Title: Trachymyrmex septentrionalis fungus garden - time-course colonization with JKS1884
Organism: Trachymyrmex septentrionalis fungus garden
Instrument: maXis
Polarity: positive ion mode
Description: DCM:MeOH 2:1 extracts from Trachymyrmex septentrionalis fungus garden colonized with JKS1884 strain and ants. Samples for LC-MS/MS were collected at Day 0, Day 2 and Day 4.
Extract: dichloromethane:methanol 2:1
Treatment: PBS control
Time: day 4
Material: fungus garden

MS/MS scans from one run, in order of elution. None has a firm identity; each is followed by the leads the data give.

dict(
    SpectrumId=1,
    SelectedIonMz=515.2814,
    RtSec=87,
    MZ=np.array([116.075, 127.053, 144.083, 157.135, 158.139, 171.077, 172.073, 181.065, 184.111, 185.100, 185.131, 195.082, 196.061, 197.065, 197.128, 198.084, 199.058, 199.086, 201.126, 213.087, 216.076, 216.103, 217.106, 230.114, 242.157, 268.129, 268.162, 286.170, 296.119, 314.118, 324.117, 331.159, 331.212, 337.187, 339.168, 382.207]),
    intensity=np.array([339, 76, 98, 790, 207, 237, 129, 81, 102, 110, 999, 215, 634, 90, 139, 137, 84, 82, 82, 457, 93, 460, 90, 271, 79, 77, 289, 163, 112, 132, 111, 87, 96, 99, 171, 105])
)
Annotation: Small ions: 157.135 C8H17N2O+.

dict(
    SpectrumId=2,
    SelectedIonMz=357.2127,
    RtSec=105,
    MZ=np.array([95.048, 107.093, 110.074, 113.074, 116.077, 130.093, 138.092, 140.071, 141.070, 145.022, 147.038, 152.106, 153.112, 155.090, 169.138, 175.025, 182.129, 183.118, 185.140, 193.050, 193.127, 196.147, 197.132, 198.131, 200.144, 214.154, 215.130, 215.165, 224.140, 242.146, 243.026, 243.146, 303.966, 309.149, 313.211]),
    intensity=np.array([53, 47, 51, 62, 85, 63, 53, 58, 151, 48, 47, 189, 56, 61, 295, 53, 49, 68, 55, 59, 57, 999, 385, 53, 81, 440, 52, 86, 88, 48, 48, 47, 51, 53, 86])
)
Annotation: Ion formula probably C16H29N4O5+. Confidence 0.58.
Ranked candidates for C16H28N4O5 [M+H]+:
- Leu-Gln-Pro, CC(C)CC(N)C(=O)NC(CCC(N)=O)C(=O)N1CCCC1C(=O)O, p=0.18
- not listed, p=0.82
Peak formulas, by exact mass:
- 138.092 C8H12NO+
- 140.071 C7H10NO2+
- 141.070 C11H9+
- 152.106 C7H12N4+•
- 182.129 C9H16N3O+ loss of C7H13NO4
- 183.118 C14H15+ loss of C2H14N4O5
- 185.140 C8H17N4O+ loss of C8H12O4
- 193.050 C10H9O4+ loss of C6H20N4O
- 200.144 C14H18N+ loss of C2H11N3O5
- 215.130 C11H19O4+ loss of C5H10N4O
- 215.165 C12H23O3+ loss of C4H6N4O2
- 224.140 C11H18N3O2+ loss of C5H11NO3
- 243.146 C10H19N4O3+ loss of C6H10O2

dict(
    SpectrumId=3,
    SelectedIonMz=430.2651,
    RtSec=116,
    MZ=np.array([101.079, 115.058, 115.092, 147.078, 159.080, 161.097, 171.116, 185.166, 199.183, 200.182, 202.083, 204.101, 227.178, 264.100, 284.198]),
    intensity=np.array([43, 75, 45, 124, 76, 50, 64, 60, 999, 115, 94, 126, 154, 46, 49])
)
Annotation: Ion formula probably C19H36N5O6+. Confidence 0.61.
Peak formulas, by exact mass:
- 147.078 C5H11N2O3+
- 161.097 C11H13O+
- 185.166 C10H21N2O+
- 199.183 C11H23N2O+
- 202.083 C7H12N3O4+
- 227.178 C12H23N2O2+
- 284.198 C14H26N3O3+ loss of C5H10N2O3

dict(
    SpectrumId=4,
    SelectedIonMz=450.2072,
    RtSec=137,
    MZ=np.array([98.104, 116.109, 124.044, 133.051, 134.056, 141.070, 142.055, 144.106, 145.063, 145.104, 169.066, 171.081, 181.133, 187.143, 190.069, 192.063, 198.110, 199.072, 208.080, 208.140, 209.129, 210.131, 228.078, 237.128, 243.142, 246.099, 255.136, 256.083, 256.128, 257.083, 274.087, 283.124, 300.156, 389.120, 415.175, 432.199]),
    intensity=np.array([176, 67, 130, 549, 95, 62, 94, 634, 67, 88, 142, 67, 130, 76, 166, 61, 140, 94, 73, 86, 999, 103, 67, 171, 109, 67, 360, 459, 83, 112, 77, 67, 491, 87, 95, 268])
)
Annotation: Neutral losses: H2O to 432.199. Small ions: 141.070 C11H9+.

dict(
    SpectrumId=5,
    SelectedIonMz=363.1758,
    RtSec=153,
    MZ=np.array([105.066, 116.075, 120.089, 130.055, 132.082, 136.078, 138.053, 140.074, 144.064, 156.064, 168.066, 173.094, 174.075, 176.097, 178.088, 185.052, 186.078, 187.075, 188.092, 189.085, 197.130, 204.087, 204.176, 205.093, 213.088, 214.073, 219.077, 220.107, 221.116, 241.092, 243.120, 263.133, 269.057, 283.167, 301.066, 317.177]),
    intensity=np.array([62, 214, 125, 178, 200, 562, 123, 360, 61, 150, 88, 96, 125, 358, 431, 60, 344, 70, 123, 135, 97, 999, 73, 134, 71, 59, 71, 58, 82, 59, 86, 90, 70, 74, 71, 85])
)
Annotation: Small ions: 132.082 C9H10N+, 105.066 C3H9N2O2+.

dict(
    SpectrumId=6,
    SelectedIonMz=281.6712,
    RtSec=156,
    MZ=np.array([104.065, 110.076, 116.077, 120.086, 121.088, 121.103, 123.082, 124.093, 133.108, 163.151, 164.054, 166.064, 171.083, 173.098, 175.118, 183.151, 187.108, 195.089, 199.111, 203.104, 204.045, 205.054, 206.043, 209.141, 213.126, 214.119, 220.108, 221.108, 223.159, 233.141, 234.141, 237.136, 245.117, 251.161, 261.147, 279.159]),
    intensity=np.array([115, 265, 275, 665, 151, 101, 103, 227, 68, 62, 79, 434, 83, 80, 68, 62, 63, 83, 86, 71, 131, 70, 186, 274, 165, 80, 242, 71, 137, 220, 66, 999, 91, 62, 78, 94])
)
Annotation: Not annotated.

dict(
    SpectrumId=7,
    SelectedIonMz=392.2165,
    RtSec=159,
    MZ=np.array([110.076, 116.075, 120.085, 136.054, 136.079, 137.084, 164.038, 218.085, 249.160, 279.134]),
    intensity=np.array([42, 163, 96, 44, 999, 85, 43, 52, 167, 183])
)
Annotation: Ion formula probably C20H30N3O5+. Some main peaks are unassigned, so the spectrum may be mixed.

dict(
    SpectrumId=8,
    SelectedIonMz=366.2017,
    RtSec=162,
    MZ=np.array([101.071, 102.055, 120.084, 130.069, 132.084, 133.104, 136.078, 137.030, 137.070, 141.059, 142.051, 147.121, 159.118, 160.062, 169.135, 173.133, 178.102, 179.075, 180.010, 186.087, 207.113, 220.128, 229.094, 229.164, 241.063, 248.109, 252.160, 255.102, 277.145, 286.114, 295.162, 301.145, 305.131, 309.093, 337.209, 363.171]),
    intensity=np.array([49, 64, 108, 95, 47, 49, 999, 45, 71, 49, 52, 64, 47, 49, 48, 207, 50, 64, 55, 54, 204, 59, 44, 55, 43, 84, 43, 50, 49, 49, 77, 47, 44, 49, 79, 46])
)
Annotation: Ion formula probably C18H28N3O5+. Some main peaks are unassigned, so the spectrum may be mixed.

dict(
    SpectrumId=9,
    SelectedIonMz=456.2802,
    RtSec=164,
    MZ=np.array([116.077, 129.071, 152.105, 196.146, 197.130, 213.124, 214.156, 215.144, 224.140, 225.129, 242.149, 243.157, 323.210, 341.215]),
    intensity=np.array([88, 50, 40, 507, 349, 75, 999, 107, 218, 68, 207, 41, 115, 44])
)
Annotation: Tentatively Gln-Leu-Val-Pro, CC(C)CC(NC(=O)C(N)CCC(N)=O)C(=O)NC(C(=O)N1CCCC1C(=O)O)C(C)C or a related isomer (C21H37N5O6, [M+H]+). Class: Carboxylic acids and derivatives. Confidence 0.51.
Ranked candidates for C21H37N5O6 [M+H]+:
- Gln-Leu-Val-Pro, CC(C)CC(NC(=O)C(N)CCC(N)=O)C(=O)NC(C(=O)N1CCCC1C(=O)O)C(C)C, p=0.23
- CCC(C)C(NC(=O)C(N)CCC(N)=O)C(=O)NC(C(=O)N1CCCC1C(=O)O)C(C)C (in silico), p=0.06
- not listed, p=0.71
Peak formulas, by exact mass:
- 129.071 C10H9+
- 196.146 C10H18N3O+
- 197.130 C10H17N2O2+
- 213.124 C10H17N2O3+
- 214.156 C10H20N3O2+
- 215.144 C15H19O+
- 224.140 C11H18N3O2+
- 225.129 C16H17O+
- 323.210 C16H27N4O3+ loss of C5H11NO3

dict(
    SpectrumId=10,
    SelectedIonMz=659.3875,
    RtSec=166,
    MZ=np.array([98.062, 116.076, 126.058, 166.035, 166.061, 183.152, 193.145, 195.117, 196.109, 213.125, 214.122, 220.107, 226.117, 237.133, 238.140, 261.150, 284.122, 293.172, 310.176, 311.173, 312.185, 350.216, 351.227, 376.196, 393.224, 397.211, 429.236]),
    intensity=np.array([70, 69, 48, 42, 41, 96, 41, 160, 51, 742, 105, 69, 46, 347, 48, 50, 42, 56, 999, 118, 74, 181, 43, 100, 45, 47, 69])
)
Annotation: Tentatively CC(C)CC(NC(=O)C(Cc1cnc[nH]1)NC(=O)C(N)C(C)C)C(=O)N1CCCC1C(=O)N1CCCC1C(=O)N1CCCC1C(=O)O or a related isomer (C32H50N8O7, [M+H]+). Class: Polypeptides. Confidence 0.52.
Ranked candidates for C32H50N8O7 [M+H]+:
- CC(C)CC(NC(=O)C(Cc1cnc[nH]1)NC(=O)C(N)C(C)C)C(=O)N1CCCC1C(=O)N1CCCC1C(=O)N1CCCC1C(=O)O, p=0.34
- CCC(C)C(NC(=O)C(Cc1cnc[nH]1)NC(=O)C(N)C(C)C)C(=O)N1CCCC1C(=O)N1CCCC1C(=O)N1CCCC1C(=O)O (in silico), p=0.05
- not listed, p=0.61
Peak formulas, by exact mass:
- 166.035 C4H8NO6+
- 195.117 C15H15+
- 196.109 C9H14N3O2+
- 213.125 C10H17N2O3+
- 238.140 C8H20N3O5+
- 261.150 C16H21O3+
- 284.122 C7H18N5O7+
- 350.216 C12H28N7O5+
- 376.196 C13H26N7O6+

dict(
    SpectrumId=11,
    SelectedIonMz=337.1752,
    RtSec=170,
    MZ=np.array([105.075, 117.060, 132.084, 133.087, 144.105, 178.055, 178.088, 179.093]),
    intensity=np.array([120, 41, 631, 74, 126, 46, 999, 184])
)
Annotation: Ion formula C17H25N2O5+; adduct and structure open. A better scan would help confirm this.

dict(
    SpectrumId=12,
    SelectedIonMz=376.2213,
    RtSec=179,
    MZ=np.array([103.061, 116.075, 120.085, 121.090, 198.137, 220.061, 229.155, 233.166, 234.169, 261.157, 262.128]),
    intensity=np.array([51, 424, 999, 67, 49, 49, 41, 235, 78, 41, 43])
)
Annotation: Ion formula probably C20H30N3O4+. A better scan would help confirm this. Some main peaks are unassigned, so the spectrum may be mixed.

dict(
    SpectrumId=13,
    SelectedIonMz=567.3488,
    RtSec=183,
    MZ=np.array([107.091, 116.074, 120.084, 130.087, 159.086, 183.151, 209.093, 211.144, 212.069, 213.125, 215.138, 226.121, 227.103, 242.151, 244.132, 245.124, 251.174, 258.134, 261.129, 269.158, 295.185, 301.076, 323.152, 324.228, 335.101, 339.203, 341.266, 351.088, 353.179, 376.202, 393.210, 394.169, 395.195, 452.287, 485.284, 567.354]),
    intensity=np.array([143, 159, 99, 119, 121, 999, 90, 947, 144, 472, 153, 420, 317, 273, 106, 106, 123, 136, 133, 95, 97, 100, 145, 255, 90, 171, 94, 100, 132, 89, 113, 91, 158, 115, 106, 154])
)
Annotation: Ion formula probably C27H47N6O7+. Confidence 0.60.
Peak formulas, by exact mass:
- 130.087 C6H12NO2+
- 183.151 C10H19N2O+
- 209.093 C10H13N2O3+
- 212.069 C8H10N3O4+
- 213.125 C10H17N2O3+
- 227.103 C10H15N2O4+
- 242.151 C11H20N3O3+
- 258.134 C12H20NO5+
- 261.129 C19H17O+
- 269.158 C7H21N6O5+
- 323.152 C17H23O6+
- 339.203 C16H27N4O4+
- 341.266 C16H33N6O2+
- 353.179 C11H25N6O7+
- 395.195 C18H27N4O6+ loss of C9H20N2O
- 452.287 C22H38N5O5+ loss of C5H9NO2
- 485.284 C22H39N5O7+•
- 567.354 precursor

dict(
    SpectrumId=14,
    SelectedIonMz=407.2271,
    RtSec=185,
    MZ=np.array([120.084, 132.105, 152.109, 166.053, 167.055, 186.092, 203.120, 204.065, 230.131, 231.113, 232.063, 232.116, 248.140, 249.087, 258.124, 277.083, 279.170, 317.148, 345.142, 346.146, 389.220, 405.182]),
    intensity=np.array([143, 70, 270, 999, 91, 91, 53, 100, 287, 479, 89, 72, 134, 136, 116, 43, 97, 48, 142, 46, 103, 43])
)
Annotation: Neutral losses: H2O to 389.220. Tentative formulas, best first: C20H31N4O5+ 0.14.

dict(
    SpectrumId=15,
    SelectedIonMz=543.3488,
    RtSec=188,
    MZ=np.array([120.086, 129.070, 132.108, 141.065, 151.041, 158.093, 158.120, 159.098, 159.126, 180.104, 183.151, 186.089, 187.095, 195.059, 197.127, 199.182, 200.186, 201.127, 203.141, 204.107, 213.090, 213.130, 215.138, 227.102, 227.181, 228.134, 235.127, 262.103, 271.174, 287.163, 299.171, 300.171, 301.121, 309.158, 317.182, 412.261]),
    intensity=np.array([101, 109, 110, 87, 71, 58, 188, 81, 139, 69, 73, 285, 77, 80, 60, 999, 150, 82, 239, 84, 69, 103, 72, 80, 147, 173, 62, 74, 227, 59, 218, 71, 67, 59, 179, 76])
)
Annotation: Ion formula probably C25H47N6O7+. Confidence 0.84.
Ranked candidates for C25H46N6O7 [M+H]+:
- CCC(C)C(N)C(=O)NC(C(=O)NCC(=O)NCC(=O)NC(C)C(=O)NC(CC(C)C)C(=O)O)C(C)CC, p=0.15
- CCC(C)C(NC(=O)C(CC(=O)O)NC(=O)C(CC(C)C)NC(=O)C(N)CC(C)C)C(=O)NC(C)C(N)=O, p=0.05
- not listed, p=0.80
Peak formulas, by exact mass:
- 129.070 C10H9+
- 151.041 C8H7O3+
- 158.093 C6H12N3O2+
- 159.126 C6H15N4O+
- 183.151 C10H19N2O+
- 186.089 C7H12N3O3+
- 199.182 C11H23N2O+
- 203.141 C9H19N2O3+
- 213.090 C10H9N6+
- 227.181 C17H23+
- 271.174 C7H23N6O5+
- 299.171 C13H23N4O4+
- 309.158 C14H21N4O4+
- 412.261 C24H34N3O3+ loss of CH13N3O4

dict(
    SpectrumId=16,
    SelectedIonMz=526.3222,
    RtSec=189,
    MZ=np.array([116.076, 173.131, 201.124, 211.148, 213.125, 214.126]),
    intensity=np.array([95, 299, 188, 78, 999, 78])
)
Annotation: Ion formula probably C25H44N5O7+. Class: Polypeptides. Confidence 0.85.
Peak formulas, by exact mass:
- 201.124 C9H17N2O3+
- 211.148 C16H19+
- 213.125 C10H17N2O3+
